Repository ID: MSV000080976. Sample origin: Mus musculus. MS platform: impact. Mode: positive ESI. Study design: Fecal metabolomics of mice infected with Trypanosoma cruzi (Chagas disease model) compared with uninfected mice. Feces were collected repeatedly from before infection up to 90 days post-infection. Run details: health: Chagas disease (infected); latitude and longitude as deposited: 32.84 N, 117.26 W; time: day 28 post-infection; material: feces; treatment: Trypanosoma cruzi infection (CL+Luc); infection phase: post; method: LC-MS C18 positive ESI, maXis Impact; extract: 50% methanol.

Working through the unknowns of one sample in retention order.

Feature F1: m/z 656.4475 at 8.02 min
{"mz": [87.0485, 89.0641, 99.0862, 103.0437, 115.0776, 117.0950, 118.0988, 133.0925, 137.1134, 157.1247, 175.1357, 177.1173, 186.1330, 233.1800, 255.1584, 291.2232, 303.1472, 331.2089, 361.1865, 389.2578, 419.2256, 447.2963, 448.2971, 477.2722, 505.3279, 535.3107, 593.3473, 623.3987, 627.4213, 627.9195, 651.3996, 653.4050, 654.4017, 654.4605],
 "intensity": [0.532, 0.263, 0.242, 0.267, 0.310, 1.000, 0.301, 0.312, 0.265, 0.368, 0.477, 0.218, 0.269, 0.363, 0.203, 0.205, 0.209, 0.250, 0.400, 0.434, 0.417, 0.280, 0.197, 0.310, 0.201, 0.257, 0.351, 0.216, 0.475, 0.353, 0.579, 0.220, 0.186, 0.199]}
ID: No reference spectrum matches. No formula scored well.

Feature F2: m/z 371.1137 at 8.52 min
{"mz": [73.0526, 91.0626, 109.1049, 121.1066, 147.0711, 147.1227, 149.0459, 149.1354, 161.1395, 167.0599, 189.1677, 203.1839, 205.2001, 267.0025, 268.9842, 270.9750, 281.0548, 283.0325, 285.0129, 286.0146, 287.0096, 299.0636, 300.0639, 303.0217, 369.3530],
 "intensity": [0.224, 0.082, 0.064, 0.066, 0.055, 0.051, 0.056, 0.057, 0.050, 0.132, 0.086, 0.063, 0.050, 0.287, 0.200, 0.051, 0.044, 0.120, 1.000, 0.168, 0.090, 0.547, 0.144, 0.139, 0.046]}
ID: Reads as siloxane background ion. Estimated probability 0.95.

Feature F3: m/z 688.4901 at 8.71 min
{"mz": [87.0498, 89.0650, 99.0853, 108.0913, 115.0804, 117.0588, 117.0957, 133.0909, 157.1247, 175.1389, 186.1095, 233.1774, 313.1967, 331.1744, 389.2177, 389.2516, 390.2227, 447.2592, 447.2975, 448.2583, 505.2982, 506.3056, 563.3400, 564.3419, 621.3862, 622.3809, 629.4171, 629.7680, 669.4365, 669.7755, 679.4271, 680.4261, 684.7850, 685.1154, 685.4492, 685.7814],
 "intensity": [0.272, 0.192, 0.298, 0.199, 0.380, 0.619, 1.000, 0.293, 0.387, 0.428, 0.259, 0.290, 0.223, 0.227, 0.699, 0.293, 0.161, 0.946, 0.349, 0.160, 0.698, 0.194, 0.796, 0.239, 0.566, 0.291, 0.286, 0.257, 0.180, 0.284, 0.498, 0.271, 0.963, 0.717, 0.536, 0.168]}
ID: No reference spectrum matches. No formula scored well. Neutral losses: C3H9N to 629.4171.

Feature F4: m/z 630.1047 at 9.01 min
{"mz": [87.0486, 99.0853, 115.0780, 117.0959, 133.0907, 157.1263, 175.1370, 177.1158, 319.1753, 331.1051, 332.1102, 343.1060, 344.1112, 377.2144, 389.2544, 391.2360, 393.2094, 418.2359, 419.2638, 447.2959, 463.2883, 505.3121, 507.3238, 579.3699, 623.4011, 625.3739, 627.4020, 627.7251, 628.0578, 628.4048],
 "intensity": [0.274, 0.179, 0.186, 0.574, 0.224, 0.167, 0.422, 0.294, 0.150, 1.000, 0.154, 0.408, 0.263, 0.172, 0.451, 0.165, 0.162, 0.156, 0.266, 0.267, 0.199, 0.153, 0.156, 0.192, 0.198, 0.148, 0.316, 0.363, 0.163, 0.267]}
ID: Reads as siloxane background ion. This scan alone may not settle the call. Estimated probability 0.93.

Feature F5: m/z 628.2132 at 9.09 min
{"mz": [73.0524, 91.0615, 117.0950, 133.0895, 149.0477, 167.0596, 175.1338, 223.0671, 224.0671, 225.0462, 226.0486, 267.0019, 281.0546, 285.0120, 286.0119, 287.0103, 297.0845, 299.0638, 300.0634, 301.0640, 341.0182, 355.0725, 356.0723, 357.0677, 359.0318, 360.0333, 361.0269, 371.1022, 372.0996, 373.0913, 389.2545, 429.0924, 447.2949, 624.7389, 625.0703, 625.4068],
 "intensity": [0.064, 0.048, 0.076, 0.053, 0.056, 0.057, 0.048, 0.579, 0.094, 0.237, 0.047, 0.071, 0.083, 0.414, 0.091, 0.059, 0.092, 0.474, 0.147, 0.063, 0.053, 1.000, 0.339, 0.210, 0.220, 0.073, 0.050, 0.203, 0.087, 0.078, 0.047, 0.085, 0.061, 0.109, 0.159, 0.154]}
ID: Reads as siloxane background ion. Estimated probability 0.95.

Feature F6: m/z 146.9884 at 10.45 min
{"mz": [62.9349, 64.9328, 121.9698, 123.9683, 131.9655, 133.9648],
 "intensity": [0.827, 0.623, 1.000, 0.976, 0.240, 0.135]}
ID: Reads as inorganic or metal-containing ion. Estimated probability 0.80.

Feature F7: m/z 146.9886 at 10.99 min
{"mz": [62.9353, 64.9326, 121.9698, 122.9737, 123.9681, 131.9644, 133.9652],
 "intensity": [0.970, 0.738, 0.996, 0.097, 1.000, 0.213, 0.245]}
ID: Reads as inorganic or metal-containing ion. Estimated probability 0.80.

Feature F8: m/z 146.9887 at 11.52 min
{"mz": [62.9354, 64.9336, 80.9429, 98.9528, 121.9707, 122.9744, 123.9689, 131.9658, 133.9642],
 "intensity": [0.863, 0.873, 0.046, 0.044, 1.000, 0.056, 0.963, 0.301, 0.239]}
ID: Reads as inorganic or metal-containing ion. Estimated probability 0.80.

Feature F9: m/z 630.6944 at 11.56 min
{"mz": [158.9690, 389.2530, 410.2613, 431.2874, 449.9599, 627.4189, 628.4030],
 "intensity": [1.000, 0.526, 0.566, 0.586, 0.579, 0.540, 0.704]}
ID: Reads as inorganic or metal-containing ion. This scan alone may not settle the call. Estimated probability 0.70.

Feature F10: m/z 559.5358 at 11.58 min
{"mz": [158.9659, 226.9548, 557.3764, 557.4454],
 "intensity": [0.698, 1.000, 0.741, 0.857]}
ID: Reads as inorganic or metal-containing ion. This scan alone may not settle the call. Estimated probability 0.76.

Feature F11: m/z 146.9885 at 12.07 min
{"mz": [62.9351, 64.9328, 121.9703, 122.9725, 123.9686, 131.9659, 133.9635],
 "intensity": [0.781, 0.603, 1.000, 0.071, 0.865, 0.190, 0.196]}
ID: Reads as inorganic or metal-containing ion. Estimated probability 0.80.

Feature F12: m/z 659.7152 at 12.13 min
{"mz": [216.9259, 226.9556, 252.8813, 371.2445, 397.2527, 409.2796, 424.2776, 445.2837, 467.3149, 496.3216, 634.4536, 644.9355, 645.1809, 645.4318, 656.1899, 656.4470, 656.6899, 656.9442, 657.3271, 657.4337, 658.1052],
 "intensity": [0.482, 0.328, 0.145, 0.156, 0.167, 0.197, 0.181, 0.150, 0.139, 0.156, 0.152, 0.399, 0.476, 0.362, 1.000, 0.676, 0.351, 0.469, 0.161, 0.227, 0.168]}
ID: Reads as inorganic or metal-containing ion. This scan alone may not settle the call. Estimated probability 0.76.

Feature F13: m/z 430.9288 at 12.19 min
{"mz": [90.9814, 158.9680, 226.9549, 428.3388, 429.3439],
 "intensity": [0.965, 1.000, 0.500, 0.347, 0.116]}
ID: Reads as inorganic or metal-containing ion. Estimated probability 0.80.

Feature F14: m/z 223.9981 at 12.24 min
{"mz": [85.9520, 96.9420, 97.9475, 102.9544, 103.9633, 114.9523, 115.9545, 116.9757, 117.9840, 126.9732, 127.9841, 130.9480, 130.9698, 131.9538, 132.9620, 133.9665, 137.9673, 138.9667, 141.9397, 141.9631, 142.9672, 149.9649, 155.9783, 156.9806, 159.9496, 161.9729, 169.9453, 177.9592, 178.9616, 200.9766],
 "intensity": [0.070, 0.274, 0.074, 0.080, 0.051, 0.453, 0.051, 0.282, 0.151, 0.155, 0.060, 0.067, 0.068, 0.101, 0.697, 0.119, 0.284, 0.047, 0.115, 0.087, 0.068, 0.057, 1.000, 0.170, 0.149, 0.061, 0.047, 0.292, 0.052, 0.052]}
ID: Reads as inorganic or metal-containing ion. Estimated probability 0.80.

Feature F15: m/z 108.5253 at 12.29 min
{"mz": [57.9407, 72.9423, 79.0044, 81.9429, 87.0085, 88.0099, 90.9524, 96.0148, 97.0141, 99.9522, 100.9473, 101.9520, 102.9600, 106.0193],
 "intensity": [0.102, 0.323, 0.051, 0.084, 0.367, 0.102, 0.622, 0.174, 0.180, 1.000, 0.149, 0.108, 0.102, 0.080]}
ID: Reads as inorganic or metal-containing ion. Estimated probability 0.80.
